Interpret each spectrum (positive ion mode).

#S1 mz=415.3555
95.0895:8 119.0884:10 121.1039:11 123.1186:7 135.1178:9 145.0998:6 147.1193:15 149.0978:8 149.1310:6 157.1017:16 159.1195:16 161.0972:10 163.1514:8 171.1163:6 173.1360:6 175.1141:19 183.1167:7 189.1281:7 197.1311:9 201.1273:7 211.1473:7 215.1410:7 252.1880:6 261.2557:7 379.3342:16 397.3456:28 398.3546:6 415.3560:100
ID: Composition C28H47O2+; not identified further. This scan alone may not settle the call. RT 502 s.

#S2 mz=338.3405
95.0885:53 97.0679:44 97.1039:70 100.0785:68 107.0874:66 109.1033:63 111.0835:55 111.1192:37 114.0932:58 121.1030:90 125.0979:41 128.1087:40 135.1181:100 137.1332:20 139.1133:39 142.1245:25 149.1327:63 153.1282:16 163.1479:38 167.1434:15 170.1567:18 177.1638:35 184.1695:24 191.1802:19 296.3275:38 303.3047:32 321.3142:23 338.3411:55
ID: Composition C22H44NO+; not identified further. This scan alone may not settle the call. Much of the strong signal is not assigned to this ion. RT 505 s.

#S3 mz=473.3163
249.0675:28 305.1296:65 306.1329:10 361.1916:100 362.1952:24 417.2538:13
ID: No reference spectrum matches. Formula candidates: C31H41N2O2+, score 0.11. RT 505 s.

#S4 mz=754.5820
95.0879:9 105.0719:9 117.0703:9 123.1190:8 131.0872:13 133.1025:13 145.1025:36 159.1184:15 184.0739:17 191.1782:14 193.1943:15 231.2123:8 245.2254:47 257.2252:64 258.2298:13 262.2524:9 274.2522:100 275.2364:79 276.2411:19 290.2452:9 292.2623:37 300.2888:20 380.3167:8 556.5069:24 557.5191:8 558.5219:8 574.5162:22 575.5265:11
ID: Composition C43H80NO9+; not identified further. This scan alone may not settle the call. RT 508 s.

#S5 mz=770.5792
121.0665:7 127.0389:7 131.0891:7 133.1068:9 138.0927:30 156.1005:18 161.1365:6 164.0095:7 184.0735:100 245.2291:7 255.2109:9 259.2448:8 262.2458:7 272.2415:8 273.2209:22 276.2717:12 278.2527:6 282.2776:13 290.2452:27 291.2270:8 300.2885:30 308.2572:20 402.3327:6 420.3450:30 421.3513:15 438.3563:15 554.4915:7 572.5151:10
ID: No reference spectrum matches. No formula scored well. Low-mass fragments fit 138.0927 C8H12NO+, 121.0665 C8H9O+. RT 508 s.

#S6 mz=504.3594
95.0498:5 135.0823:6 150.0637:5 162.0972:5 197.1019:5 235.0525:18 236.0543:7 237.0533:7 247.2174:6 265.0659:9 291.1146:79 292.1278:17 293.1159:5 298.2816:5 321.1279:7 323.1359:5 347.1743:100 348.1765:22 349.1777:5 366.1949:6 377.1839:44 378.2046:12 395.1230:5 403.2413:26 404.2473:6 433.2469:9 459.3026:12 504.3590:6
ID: Best ion formula, uncertain: C30H51NO3P+. This scan alone may not settle the call. RT 511 s.

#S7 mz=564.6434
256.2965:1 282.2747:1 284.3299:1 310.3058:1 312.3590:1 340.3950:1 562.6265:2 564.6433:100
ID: Best ion formula, uncertain: C39H82N+. This scan alone may not settle the call. RT 515 s.

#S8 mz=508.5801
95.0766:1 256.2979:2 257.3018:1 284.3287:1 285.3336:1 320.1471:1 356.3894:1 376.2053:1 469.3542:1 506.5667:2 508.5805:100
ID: Composition C35H74N+; not identified further. This scan alone may not settle the call. RT 517 s.

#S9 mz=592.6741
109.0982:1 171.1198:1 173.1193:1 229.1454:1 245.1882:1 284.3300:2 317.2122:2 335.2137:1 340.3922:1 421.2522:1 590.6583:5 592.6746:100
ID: Composition C41H86N+; not identified further. This scan alone may not settle the call. RT 517 s.

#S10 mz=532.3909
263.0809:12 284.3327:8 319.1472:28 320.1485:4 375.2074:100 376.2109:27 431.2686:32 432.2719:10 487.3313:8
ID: Best ion formula, uncertain: C32H55NO3P+. This scan alone may not settle the call. RT 518 s.

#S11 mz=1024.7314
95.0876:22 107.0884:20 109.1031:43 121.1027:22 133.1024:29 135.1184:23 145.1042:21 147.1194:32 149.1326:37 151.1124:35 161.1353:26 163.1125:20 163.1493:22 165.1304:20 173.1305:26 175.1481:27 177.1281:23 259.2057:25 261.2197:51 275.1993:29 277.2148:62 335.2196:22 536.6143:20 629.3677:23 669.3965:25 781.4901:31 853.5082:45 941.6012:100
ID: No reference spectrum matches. No formula scored well. Low-mass fragments fit 163.1493 C12H19+, 149.1326 C11H17+, 135.1184 C10H15+, 133.1024 C10H13+, 121.1027 C9H13+. RT 518 s.

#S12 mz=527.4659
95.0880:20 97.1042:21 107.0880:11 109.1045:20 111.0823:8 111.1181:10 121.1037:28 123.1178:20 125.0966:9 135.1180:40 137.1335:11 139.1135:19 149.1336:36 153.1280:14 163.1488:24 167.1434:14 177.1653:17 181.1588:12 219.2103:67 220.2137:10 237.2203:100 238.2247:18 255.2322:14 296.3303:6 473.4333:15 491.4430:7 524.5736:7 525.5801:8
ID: Ion C32H63O5+, likely [M+H]+ of C32H62O5; structure open. RT 521 s.

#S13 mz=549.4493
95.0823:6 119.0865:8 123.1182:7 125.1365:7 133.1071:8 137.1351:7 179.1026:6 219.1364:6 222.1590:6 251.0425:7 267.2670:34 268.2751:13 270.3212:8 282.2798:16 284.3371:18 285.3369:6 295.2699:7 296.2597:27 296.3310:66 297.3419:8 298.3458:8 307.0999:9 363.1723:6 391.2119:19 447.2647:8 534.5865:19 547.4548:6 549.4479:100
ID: Composition C32H62NaO5+; not identified further. Another ion of the same compound would help confirm this. RT 522 s.

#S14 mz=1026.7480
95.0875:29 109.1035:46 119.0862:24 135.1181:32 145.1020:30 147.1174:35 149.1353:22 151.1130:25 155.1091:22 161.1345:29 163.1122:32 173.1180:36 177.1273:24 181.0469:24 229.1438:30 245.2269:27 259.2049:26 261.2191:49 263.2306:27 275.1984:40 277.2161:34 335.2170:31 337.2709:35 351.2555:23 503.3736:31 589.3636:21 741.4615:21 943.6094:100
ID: Best ion formula, uncertain: C61H105NO9P+. This scan alone may not settle the call. Estimated probability 0.70. RT 528 s.
Peak assignments: 503.3736 C31H51O5+ | 351.2555 C21H35O4+ | 277.2161 C18H29O2+ | 245.2269 C18H29+ | 229.1438 C12H21O4+ | 177.1273 C12H17O+ | 173.1180 C9H17O3+ | 163.1122 C11H15O+ | 151.1130 C10H15O+ | 147.1174 C11H15+ | 145.1020 C11H13+ | 135.1181 C10H15+ | 119.0862 C9H11+

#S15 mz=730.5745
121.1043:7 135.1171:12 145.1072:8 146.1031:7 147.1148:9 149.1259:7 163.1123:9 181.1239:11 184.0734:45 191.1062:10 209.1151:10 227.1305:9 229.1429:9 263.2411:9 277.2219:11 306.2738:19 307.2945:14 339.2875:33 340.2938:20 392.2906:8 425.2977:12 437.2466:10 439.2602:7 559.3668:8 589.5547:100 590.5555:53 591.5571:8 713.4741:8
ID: Best ion formula, uncertain: C41H81NO7P+. Likely class: Glycerophospholipids. This scan alone may not settle the call. Estimated probability 0.89. RT 529 s.
Peak assignments: 590.5555 C38H72NO3+ | 589.5547 C39H73O3+ | 227.1305 C12H19O4+ | 184.0734 C5H15NO4P+ | 181.1239 C11H17O2+ | 163.1123 C11H15O+ | 135.1171 C10H15+

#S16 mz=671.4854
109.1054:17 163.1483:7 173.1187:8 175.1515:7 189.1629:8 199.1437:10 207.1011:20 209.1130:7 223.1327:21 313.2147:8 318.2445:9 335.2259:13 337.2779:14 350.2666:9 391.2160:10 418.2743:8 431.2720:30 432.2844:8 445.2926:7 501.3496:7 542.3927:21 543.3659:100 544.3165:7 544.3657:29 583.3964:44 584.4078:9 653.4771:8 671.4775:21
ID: Best ion formula, uncertain: C39H68NaO7+. RT 534 s.
Peak assignments: 653.4771 C39H66NaO6+ | 583.3964 C34H56NaO6+ | 543.3659 C31H52NaO6+ | 445.2926 C25H42NaO5+ | 391.2160 C22H31O6+ | 313.2147 C19H30NaO2+ | 207.1011 C10H16NaO3+ | 173.1187 C9H17O3+ | 163.1483 C12H19+

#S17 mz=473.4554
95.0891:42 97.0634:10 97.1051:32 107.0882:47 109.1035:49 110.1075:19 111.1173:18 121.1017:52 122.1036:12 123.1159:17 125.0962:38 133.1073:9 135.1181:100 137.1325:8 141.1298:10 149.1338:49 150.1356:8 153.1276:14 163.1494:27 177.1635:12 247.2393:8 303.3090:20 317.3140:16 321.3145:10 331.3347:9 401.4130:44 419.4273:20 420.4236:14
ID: Ion C29H61O4+, likely [M+H]+ of C29H60O4; structure open. Estimated probability 0.80. RT 535 s.
Peak assignments: 419.4273 C29H55O+ | 177.1635 C13H21+ | 163.1494 C12H19+ | 153.1276 C10H17O+ | 149.1338 C11H17+ | 137.1325 C10H17+ | 135.1181 C10H15+ | 125.0962 C8H13O+ | 121.1017 C9H13+ | 111.1173 C8H15+

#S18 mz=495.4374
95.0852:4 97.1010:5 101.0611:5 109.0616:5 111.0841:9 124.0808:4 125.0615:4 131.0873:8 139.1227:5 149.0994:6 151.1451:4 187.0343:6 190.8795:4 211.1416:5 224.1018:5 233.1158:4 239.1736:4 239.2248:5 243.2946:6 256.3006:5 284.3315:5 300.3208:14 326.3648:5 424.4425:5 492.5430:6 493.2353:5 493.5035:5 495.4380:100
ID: Best ion formula, uncertain: C29H60NaO4+. Another ion of the same compound would help confirm this. RT 536 s.

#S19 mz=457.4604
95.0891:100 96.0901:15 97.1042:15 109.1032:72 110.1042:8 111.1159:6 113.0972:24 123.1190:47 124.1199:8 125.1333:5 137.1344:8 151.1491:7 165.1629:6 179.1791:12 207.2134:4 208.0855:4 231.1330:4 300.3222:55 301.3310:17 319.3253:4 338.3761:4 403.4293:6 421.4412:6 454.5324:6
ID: Best ion formula, uncertain: C29H61O3+. Another ion of the same compound would help confirm this. Much of the strong signal is not assigned to this ion. RT 536 s.

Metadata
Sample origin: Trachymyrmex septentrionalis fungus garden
Acquired on: maXis
Run details: material: fungus garden; time: day 4; treatment: PBS control; extract: dichloromethane:methanol 2:1
Project: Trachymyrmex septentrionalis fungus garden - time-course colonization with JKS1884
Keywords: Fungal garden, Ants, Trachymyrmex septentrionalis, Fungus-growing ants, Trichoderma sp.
